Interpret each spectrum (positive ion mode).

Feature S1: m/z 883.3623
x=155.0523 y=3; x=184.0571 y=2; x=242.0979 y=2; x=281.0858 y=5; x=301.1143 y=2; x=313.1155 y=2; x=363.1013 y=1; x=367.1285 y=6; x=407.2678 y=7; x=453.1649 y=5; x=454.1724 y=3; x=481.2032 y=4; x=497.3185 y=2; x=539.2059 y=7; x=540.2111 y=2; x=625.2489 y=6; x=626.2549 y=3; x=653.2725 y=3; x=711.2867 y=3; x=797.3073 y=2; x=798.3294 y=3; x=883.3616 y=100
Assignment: C40H60NaO20+; most likely C40H60O20 as [M+Na]+. No structure assigned. Likely class: Carboxylic acids and derivatives. This scan alone may not settle the call. RT = 321 s.
Ranked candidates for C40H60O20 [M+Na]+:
  CC1CC(=O)OC(C)CC(=O)OC(C)CC(=O)OC(C)CC(=O)OC(C)CC(=O)OC(C)CC(=O)OC(C)CC(=O)OC(C)CC(=O)OC(C)CC(=O)OC(C)CC(=O)O1 (in silico): 13%
  none of these: 87%
Assigned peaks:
  883.3616 precursor
  454.1724 C36H22+•
  363.1013 C25H15O3+
  301.1143 C10H21O10+

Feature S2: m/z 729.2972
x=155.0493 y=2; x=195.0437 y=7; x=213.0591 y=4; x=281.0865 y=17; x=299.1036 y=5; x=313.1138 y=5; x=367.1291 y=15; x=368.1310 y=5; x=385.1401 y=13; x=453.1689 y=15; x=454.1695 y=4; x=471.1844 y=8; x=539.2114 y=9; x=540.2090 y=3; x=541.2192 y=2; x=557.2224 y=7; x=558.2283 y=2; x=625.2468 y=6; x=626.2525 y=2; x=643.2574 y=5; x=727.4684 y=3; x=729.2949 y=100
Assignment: Tentative formulas, best first: C28H50N4O16P+ 0.10. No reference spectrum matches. RT = 331 s

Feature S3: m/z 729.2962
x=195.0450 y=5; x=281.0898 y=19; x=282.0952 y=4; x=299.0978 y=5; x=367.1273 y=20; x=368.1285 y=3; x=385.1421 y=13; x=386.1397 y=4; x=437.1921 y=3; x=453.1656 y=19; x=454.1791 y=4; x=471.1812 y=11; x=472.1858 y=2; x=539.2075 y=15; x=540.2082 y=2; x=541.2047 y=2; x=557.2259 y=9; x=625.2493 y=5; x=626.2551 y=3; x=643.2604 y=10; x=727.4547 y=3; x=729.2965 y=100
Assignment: Tentative formulas, best first: C28H50N4O16P+ 0.09. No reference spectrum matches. RT = 334 s

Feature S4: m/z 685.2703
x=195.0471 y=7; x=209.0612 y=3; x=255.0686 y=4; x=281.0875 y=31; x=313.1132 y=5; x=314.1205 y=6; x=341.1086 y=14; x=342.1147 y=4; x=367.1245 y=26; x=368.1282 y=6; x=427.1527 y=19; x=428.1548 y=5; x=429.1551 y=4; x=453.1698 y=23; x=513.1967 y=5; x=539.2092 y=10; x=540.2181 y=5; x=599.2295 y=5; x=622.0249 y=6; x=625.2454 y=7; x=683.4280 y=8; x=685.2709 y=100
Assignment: Neutral losses: C2H4O2 to 625.2454, C6H10O4 to 539.2092. Formula: undetermined. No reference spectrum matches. RT = 336 s

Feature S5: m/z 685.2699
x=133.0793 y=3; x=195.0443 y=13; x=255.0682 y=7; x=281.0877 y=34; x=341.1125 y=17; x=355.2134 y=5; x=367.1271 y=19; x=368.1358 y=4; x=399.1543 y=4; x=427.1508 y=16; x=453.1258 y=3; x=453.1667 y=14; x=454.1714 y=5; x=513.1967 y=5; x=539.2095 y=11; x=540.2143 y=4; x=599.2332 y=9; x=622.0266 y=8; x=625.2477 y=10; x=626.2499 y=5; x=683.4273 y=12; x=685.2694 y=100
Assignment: Neutral losses: C2H4O2 to 625.2477, C6H10O4 to 539.2095. Formula: undetermined. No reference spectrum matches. RT = 337 s

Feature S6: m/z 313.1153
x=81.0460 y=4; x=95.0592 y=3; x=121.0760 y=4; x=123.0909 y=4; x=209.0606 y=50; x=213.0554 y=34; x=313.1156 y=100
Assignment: Fragments with one fitting formula: 123.0909 C7H11N2+, 121.0760 C7H9N2+. Formula: undetermined. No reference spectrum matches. RT = 356 s

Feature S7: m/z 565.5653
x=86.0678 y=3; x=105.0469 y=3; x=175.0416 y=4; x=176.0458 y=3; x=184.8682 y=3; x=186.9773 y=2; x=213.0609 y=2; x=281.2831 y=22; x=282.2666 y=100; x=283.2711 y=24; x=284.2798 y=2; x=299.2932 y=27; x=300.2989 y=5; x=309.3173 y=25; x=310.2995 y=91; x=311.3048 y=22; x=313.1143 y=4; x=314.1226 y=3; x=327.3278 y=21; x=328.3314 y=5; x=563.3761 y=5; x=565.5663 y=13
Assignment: Tentative formulas, best first: C36H73N2O2+ 0.12. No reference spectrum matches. RT = 436 s

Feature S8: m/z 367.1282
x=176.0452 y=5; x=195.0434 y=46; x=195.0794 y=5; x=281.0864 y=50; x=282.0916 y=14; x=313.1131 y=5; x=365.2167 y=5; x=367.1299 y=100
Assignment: Tentative formulas, best first: C18H18F3N2O3+ 0.23. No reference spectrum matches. RT = 454 s

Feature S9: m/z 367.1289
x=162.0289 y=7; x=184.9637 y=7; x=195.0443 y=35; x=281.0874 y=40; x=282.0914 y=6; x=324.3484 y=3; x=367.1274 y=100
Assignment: Fragments with one fitting formula: 162.0289 C7H4N3O2+. Tentative formulas, best first: C12H23N4O7S+ 0.14. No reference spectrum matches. RT = 497 s

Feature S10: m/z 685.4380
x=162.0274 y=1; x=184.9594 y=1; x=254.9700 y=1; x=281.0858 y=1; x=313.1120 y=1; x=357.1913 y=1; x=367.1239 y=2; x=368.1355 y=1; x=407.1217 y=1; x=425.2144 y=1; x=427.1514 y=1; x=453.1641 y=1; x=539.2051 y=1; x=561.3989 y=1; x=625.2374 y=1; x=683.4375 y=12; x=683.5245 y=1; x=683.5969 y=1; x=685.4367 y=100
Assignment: The ion is C42H63NaO4P+. Another ion of the same compound would help confirm this. RT = 505 s

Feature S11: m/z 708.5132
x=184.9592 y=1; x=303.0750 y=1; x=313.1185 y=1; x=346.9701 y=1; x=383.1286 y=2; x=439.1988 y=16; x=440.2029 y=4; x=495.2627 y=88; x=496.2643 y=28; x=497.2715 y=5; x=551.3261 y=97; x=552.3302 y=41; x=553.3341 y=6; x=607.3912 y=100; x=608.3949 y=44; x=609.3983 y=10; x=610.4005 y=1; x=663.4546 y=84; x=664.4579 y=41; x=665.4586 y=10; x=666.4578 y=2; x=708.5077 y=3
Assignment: Neutral losses: C2H7N to 663.4546. Tentative formulas, best first: C37H76NO7P2+ 0.10. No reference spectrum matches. RT = 510 s

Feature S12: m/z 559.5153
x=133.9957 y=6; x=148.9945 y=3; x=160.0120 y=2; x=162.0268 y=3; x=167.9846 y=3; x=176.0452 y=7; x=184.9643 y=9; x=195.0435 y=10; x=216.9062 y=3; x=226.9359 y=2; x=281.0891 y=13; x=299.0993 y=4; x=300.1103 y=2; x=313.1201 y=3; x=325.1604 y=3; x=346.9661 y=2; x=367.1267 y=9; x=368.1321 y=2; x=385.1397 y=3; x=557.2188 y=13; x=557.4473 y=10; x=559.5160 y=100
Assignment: Likely inorganic or metal-containing ion. This scan alone may not settle the call. RT = 514 s

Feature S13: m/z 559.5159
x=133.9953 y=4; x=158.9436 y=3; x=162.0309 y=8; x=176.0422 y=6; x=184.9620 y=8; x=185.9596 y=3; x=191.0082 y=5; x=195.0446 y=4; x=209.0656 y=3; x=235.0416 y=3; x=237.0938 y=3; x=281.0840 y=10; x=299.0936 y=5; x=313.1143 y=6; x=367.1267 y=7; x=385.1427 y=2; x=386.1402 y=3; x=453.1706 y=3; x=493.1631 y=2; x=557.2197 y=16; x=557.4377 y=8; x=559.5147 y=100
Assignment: Likely inorganic or metal-containing ion. This scan alone may not settle the call. RT = 515 s

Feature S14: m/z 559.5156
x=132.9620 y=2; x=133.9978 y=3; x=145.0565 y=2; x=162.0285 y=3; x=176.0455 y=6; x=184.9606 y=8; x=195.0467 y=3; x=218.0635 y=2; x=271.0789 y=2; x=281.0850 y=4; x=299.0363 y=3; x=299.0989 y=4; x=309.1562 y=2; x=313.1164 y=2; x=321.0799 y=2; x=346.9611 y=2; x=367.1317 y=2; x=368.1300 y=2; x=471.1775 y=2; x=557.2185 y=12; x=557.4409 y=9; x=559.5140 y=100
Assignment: Likely inorganic or metal-containing ion. This scan alone may not settle the call. RT = 517 s

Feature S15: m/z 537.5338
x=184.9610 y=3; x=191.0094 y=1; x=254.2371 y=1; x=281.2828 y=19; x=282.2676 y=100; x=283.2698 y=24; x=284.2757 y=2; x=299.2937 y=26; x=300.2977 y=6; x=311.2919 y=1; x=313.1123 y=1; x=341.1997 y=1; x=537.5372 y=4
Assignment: Tentative formulas, best first: C34H69N2O2+ 0.18. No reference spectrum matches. RT = 523 s

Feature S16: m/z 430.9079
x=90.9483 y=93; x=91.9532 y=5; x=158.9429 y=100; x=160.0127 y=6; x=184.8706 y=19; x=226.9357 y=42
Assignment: Likely inorganic or metal-containing ion. RT = 556 s

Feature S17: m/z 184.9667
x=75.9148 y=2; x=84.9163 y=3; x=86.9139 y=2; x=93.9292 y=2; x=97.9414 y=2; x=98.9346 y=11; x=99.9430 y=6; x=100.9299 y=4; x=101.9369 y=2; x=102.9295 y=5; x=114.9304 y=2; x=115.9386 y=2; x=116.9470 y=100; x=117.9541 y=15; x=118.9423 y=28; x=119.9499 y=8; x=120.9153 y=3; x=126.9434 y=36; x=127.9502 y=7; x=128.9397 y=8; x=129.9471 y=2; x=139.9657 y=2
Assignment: Likely inorganic or metal-containing ion. RT = 562 s

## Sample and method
Species named by the depositors: Several mushrooms species
MS platform: impact HD
Run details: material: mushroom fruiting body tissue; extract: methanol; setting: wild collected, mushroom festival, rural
Study: Mount Pisgah Mushrooms 2019 Samples
Tags: Mushrooms, Mount Pisgah
MassIVE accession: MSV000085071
